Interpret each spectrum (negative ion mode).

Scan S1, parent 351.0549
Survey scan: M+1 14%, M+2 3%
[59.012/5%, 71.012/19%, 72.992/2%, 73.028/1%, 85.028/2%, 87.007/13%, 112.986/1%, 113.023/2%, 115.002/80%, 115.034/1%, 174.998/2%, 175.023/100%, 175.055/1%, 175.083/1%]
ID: Ion formula C12H15O12-; adduct and structure open. Much of the strong signal is not assigned to this ion. Eluted at 438 s. CE 35.

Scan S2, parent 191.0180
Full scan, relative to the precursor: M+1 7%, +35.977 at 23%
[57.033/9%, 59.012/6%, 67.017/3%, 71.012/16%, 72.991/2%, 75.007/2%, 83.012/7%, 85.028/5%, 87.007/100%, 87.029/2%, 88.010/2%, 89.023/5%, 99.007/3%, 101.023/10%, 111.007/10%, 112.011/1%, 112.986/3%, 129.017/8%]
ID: C6H7O7-; most likely C6H8O7 as [M-H]-. No structure assigned. Much of the strong signal is not assigned to this ion. Eluted at 444 s. CE 35.

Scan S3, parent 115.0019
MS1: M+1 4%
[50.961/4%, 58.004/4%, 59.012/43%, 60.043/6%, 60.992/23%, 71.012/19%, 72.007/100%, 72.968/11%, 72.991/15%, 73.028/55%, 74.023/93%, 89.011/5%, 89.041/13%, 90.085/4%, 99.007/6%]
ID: Precursor loses C2H2O to 72.991, CO2 to 71.012. Eluted at 447 s. CE 35.

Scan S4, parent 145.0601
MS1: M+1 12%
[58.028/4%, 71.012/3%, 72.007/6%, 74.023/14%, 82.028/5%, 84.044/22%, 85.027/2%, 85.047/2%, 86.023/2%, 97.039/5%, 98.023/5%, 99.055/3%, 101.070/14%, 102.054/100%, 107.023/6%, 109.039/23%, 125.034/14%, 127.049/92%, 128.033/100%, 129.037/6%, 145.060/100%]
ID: Precursor loses NH3 to 128.033, H2O to 127.049, 2 H2O to 109.039, HNCO to 102.054. Eluted at 456 s. CE 35.

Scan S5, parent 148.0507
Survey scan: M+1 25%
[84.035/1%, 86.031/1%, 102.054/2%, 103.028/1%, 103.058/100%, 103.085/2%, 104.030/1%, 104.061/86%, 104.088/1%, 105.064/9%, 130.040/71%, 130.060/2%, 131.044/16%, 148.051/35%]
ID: Precursor loses H2O to 130.040, CO2 to 104.061. Fragments with one fitting formula: 130.040 C7H4N3-. Eluted at 459 s. CE 40.

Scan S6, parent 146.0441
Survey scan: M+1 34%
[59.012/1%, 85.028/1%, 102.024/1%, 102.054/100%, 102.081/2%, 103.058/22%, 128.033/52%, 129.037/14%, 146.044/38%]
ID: Precursor loses H2O to 128.033, CO2 to 102.054. Eluted at 462 s. CE 35.

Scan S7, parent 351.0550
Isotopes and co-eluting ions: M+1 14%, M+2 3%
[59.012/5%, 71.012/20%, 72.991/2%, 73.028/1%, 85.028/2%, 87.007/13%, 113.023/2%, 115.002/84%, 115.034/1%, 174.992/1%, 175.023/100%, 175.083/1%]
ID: Ion formula C12H15O12-; adduct and structure open. Much of the strong signal is not assigned to this ion. Eluted at 462 s. CE 35.

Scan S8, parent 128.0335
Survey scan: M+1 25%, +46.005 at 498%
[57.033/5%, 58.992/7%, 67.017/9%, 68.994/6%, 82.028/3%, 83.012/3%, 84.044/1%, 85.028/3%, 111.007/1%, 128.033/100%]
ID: Precursor loses NH3 to 111.007, HNCO to 85.028, CH3NO to 83.012, CH2O2 to 82.028. Eluted at 468 s. CE 35.

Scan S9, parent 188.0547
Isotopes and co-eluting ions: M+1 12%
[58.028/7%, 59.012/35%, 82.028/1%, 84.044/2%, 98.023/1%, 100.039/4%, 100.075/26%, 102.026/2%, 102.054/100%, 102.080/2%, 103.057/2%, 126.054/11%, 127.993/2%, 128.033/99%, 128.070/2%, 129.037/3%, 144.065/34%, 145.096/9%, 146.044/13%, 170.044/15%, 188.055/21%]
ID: Ion formula C7H10NO5-; adduct and structure open. This scan alone may not settle the call. Eluted at 468 s. CE 35.

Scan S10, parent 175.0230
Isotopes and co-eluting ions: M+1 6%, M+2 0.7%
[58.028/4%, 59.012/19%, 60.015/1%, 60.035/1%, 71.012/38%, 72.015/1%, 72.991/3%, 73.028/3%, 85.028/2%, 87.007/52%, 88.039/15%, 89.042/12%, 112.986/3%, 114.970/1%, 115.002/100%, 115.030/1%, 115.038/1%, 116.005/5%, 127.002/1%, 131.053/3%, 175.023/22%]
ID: Ion formula probably C6H7O6-. This scan alone may not settle the call. Much of the strong signal is not assigned to this ion. Eluted at 471 s. CE 35.

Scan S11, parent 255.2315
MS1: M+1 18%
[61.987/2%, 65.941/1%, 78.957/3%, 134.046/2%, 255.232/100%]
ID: Ion formula probably C16H31O2-. Eluted at 471 s. CE 35.

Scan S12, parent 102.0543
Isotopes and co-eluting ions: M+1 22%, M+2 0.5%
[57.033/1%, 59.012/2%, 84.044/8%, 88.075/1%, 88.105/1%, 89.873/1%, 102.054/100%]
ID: Precursor loses H2O to 84.044, CH3NO to 57.033. Eluted at 471 s. CE 35.

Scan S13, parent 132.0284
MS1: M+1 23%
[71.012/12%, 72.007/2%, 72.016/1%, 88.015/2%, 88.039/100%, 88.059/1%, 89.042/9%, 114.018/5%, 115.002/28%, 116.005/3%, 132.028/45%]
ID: Precursor loses NH3 to 115.002, CO2 to 88.039. Eluted at 474 s. CE 35.

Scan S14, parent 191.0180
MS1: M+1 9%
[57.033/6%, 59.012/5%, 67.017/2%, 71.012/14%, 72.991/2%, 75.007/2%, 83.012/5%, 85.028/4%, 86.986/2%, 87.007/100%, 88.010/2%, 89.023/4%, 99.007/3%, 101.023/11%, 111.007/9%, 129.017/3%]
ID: C6H7O7-; most likely C6H8O7 as [M-H]-. No structure assigned. Much of the strong signal is not assigned to this ion. Eluted at 476 s. CE 35.

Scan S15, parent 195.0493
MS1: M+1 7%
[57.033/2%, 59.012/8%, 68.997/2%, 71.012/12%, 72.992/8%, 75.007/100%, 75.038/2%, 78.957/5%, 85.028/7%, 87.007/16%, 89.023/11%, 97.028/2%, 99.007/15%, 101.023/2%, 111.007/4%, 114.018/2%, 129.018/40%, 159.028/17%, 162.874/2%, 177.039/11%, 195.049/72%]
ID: Ion formula C6H11O7-; adduct and structure open. This scan alone may not settle the call. Much of the strong signal is not assigned to this ion. Eluted at 480 s. CE 35.

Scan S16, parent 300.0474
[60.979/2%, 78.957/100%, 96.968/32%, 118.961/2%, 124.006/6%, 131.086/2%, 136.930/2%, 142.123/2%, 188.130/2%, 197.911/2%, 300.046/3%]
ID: Ion formula C8H15NO9P-; adduct and structure open. This scan alone may not settle the call. Much of the strong signal is not assigned to this ion. Eluted at 480 s. CE 35.

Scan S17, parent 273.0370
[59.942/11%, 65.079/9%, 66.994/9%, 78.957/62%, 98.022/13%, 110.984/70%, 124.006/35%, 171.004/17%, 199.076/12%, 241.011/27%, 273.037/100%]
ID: Ion formula probably C7H14O9P-. Much of the strong signal is not assigned to this ion. Eluted at 480 s. CE 35.

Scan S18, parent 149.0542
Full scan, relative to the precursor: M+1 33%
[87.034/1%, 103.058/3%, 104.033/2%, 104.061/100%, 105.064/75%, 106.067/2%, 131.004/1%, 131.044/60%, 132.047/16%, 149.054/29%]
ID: Precursor loses H2O to 131.044, CO2 to 105.064. Eluted at 483 s. CE 40.

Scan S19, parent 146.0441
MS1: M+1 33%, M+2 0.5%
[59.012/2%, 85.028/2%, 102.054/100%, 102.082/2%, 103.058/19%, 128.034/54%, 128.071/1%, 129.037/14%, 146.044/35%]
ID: Precursor loses H2O to 128.034, CO2 to 102.054. Eluted at 486 s. CE 35.

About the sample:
Sample origin: Mus musculus
Instrument: Thermo Q Exactive Orbitrap
Preparation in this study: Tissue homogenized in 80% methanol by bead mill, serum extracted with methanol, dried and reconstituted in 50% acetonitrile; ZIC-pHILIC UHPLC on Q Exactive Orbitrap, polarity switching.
Material: fetal brain
Time: embryonic day 15
Genotype: wild type dam
Health: normal pregnancy (euglycemic)
Treatment: 13C-glucose infusion of dam for 3 hours
Study: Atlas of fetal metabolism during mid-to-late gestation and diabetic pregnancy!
